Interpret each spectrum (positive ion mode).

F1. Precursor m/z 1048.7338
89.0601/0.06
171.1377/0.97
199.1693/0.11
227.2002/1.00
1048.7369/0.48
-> Fragments with one fitting formula: 171.1377 C10H19O2+, 89.0601 C4H9O2+. Eluted at 8.5 min.

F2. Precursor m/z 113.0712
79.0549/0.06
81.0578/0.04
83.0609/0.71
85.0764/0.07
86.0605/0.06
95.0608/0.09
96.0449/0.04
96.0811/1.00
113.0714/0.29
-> Fragments with one fitting formula: 95.0608 C5H7N2+, 86.0605 C4H8NO+, 85.0764 C4H9N2+, 83.0609 C4H7N2+. Eluted at 8.9 min.

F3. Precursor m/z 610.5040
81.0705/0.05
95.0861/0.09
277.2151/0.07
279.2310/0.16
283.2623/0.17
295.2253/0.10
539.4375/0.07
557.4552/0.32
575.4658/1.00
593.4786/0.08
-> Fragments with one fitting formula: 95.0861 C7H11+. Eluted at 8.6 min.

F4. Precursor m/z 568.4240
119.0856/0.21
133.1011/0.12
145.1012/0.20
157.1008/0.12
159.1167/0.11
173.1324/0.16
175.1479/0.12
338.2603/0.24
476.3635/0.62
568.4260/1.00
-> Fragments with one fitting formula: 173.1324 C13H17+, 159.1167 C12H15+, 157.1008 C12H13+, 145.1012 C11H13+, 133.1011 C10H13+, 119.0856 C9H11+. Eluted at 8.9 min.

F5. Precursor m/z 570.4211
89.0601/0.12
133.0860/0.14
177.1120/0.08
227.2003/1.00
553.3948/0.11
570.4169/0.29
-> Fragments with one fitting formula: 133.0860 C6H13O3+, 89.0601 C4H9O2+. Eluted at 8.6 min.

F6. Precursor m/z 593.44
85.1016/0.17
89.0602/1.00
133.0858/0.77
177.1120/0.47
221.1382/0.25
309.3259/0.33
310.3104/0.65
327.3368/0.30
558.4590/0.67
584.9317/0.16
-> Fragments with one fitting formula: 133.0858 C6H13O3+, 89.0602 C4H9O2+, 85.1016 C6H13+. Often a marker: 133.0858 (polyethylene glycol unit), 89.0602 (polyethylene glycol unit); isomers are possible. Eluted at 8.9 min.

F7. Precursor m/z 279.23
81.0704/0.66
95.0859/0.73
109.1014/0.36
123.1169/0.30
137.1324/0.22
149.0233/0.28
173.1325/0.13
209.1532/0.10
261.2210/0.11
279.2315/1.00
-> Fragments with one fitting formula: 137.1324 C10H17+, 123.1169 C9H15+. Eluted at 8.3 min.

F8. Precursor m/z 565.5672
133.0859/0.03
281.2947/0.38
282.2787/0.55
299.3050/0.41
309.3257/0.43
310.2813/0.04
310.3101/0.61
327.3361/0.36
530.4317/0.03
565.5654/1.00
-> Unassigned. Eluted at 8.6 min.

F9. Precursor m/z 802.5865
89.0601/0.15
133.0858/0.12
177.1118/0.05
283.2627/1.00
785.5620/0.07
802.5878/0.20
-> Fragments with one fitting formula: 133.0858 C6H13O3+, 89.0601 C4H9O2+. Often a marker: 89.0601 (polyethylene glycol unit); isomers are possible. Eluted at 8.3 min.

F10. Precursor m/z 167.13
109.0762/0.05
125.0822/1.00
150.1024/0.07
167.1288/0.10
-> Fragments with one fitting formula: 150.1024 C8H12N3+, 125.0822 C5H9N4+, 109.0762 C6H9N2+. Eluted at 8.8 min.

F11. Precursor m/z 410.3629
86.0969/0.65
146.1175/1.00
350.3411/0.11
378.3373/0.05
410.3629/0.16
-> Fragments with one fitting formula: 146.1175 C7H16NO2+, 86.0969 C5H12N+. Often a marker: 86.0969 (leucine or isoleucine immonium); isomers are possible. Eluted at 8.8 min.

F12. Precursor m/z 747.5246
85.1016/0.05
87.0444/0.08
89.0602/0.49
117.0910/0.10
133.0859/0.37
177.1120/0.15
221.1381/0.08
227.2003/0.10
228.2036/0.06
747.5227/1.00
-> Fragments with one fitting formula: 133.0859 C6H13O3+, 117.0910 C6H13O2+, 89.0602 C4H9O2+, 87.0444 C4H7O2+, 85.1016 C6H13+. Often a marker: 133.0859 (polyethylene glycol unit), 89.0602 (polyethylene glycol unit); isomers are possible. Eluted at 8.8 min.

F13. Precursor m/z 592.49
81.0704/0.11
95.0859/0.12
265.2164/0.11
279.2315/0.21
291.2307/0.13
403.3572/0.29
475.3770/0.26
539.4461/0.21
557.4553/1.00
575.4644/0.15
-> Fragments with one fitting formula: 95.0859 C7H11+, 81.0704 C6H9+. Eluted at 8.9 min.

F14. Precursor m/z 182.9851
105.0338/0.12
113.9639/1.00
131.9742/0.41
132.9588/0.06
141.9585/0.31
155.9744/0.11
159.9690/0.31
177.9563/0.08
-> Likely inorganic or metal-containing ion. Estimated probability 0.80. Eluted at 8.5 min.

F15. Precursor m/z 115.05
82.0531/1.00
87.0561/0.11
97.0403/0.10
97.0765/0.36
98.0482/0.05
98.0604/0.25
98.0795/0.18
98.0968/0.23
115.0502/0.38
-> Fragments with one fitting formula: 97.0403 C4H5N2O+. Eluted at 9.0 min.

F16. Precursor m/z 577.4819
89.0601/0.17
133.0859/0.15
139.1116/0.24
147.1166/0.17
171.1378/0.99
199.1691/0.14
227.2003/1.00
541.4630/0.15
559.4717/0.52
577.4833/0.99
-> Fragments with one fitting formula: 171.1378 C10H19O2+, 147.1166 C11H15+, 139.1116 C9H15O+, 133.0859 C6H13O3+, 89.0601 C4H9O2+. Often a marker: 133.0859 (polyethylene glycol unit), 89.0601 (polyethylene glycol unit); isomers are possible. Eluted at 8.4 min.

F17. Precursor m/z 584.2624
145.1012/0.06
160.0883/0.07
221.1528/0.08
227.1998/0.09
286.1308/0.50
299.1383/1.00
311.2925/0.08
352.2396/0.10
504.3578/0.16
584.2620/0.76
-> Fragments with one fitting formula: 145.1012 C11H13+. Eluted at 8.8 min.

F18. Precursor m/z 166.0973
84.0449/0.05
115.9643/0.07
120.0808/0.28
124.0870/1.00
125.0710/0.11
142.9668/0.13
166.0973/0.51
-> Fragments with one fitting formula: 125.0710 C6H9N2O+, 124.0870 C6H10N3+, 120.0808 C8H10N+, 84.0449 C4H6NO+. Often a marker: 120.0808 (phenylalanine immonium); isomers are possible. Eluted at 8.4 min.

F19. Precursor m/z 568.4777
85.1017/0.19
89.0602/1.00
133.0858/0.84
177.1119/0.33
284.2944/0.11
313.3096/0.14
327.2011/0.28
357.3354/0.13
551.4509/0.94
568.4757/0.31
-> Fragments with one fitting formula: 133.0858 C6H13O3+, 89.0602 C4H9O2+, 85.1017 C6H13+. Often a marker: 133.0858 (polyethylene glycol unit), 89.0602 (polyethylene glycol unit); isomers are possible. Eluted at 8.7 min.

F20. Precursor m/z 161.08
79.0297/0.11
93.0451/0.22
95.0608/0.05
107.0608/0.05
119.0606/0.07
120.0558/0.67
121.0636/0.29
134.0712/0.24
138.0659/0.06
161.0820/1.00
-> Fragments with one fitting formula: 107.0608 C6H7N2+, 95.0608 C5H7N2+, 93.0451 C5H5N2+, 79.0297 C4H3N2+. Eluted at 9.0 min.

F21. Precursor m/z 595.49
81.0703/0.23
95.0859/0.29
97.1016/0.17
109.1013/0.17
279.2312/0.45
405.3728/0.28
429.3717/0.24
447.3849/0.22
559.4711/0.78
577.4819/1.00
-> Fragments with one fitting formula: 109.1013 C8H13+, 97.1016 C7H13+, 95.0859 C7H11+, 81.0703 C6H9+. Eluted at 8.8 min.

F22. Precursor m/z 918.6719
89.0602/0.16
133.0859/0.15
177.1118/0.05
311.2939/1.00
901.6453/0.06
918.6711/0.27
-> Fragments with one fitting formula: 133.0859 C6H13O3+, 89.0602 C4H9O2+. Often a marker: 89.0602 (polyethylene glycol unit); isomers are possible. Eluted at 8.6 min.

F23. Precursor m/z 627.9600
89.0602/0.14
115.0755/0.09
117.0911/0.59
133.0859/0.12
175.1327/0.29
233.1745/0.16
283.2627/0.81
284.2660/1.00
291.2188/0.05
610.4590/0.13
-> Fragments with one fitting formula: 133.0859 C6H13O3+, 117.0911 C6H13O2+, 115.0755 C6H11O2+, 89.0602 C4H9O2+. Eluted at 8.4 min.

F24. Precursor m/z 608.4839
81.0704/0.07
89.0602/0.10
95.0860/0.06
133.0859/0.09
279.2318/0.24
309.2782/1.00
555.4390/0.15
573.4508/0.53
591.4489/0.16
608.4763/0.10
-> Fragments with one fitting formula: 133.0859 C6H13O3+, 95.0860 C7H11+, 89.0602 C4H9O2+, 81.0704 C6H9+. Eluted at 8.4 min.

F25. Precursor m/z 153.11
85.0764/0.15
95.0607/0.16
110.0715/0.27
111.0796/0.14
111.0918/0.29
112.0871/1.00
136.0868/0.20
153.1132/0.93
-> Fragments with one fitting formula: 85.0764 C4H9N2+. Eluted at 8.6 min.

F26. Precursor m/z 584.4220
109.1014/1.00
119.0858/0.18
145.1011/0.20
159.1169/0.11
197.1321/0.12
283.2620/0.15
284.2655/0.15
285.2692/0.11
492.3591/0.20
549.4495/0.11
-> Fragments with one fitting formula: 159.1169 C12H15+, 145.1011 C11H13+, 119.0858 C9H11+, 109.1014 C8H13+. Eluted at 8.4 min.

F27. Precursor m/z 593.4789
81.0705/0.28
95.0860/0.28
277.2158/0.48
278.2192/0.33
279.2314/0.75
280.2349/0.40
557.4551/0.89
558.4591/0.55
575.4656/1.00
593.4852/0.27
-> Fragments with one fitting formula: 95.0860 C7H11+, 81.0705 C6H9+. Eluted at 8.5 min.

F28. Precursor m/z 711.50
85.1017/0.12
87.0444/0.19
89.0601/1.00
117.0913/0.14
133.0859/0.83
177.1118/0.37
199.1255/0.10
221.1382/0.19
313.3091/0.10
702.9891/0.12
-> Fragments with one fitting formula: 133.0859 C6H13O3+, 117.0913 C6H13O2+, 89.0601 C4H9O2+, 87.0444 C4H7O2+, 85.1017 C6H13+. Often a marker: 133.0859 (polyethylene glycol unit), 89.0601 (polyethylene glycol unit); isomers are possible. Eluted at 8.3 min.

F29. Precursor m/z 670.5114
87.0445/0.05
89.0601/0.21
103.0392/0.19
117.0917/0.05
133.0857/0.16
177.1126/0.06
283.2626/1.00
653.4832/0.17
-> Fragments with one fitting formula: 133.0857 C6H13O3+, 103.0392 C4H7O3+, 89.0601 C4H9O2+. Often a marker: 133.0857 (polyethylene glycol unit), 89.0601 (polyethylene glycol unit); isomers are possible. Eluted at 8.5 min.

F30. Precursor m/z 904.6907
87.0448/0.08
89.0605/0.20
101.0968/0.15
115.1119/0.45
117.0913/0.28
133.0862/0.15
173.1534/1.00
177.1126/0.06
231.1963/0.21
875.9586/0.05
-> Fragments with one fitting formula: 173.1534 C10H21O2+, 133.0862 C6H13O3+, 117.0913 C6H13O2+, 115.1119 C7H15O+. Often a marker: 133.0862 (polyethylene glycol unit); isomers are possible. Eluted at 8.5 min.

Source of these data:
Organism: Homo sapiens
MS platform: Q Exactive
Study design: Fecal samples from participants of a citizen-science gut microbiome project (American Gut and UK gut) were analysed by mass spectrometry.
Material: feces
Method: Q Exactive
Dataset: AMG SeedGrant
